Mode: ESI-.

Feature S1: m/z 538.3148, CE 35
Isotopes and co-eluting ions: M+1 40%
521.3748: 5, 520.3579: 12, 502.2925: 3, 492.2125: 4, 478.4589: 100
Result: Ion formula probably C25H49NO9P-. Some main peaks are unassigned, so the spectrum may be mixed. Observed at 80.8 min.

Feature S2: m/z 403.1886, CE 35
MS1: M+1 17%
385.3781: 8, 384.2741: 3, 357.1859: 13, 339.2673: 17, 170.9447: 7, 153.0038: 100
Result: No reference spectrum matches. Candidate ion formulas, none certain: C19H32O7P- 0.48. Observed at 82.8 min.

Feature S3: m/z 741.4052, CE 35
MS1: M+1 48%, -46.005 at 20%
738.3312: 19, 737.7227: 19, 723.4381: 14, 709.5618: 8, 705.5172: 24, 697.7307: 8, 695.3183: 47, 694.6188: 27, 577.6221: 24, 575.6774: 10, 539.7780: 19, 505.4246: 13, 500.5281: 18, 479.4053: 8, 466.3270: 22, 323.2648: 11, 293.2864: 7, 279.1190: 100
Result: Ion formula probably C38H61O14-. Some main peaks are unassigned, so the spectrum may be mixed. Observed at 83.9 min.

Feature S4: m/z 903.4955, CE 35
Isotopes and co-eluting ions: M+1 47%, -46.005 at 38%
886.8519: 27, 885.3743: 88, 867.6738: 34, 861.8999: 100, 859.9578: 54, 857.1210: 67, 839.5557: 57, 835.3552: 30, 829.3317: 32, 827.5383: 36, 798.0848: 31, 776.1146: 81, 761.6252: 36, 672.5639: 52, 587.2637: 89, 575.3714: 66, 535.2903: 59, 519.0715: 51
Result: Ion formula probably C45H75O18-. Some main peaks are unassigned, so the spectrum may be mixed. Observed at 85.7 min.

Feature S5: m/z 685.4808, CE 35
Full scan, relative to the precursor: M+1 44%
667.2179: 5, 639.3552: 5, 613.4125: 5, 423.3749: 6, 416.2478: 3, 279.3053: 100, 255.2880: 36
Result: [M-H]- of C38H71O8P; a weak lead is CCCCCC=CCC=CCCCCCCCC(=O)OC(COC(=O)CCCCCCCCCCCCCCC)COP(=O)(O)OC or something close to it. A better scan would help confirm this. Observed at 86.4 min.
Annotated peaks: 279.3053 C20H39-

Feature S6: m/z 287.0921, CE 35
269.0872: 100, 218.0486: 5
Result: Ion formula probably C16H15O5-. Another ion of the same compound would help confirm this. Some main peaks are unassigned, so the spectrum may be mixed. Observed at 86.7 min.

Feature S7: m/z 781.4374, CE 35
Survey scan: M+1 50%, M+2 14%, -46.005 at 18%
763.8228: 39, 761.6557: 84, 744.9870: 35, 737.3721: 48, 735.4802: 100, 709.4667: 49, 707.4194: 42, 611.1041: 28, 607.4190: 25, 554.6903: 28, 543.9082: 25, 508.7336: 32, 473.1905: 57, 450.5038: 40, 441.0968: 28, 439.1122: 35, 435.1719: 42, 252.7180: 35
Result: Ion formula probably C41H65O14-. Some main peaks are unassigned, so the spectrum may be mixed. Observed at 86.9 min.

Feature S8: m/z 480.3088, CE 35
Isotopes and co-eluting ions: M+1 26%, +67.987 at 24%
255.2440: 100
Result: Ion formula probably C23H47NO7P-. A better scan would help confirm this. Some main peaks are unassigned, so the spectrum may be mixed. Observed at 92.9 min.

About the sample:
Listed for the study as a whole: Petroselinum crispum, blank sample
Mass spectrometer: LTQ-FT (Thermo Fisher Scientific)
Sample: cultivar: Paramount; tissue: shoot; treatment: cultivation shelf grown, 34S labeled; organism: Petroselinum crispum
Study: LC-MS analysis of parsley
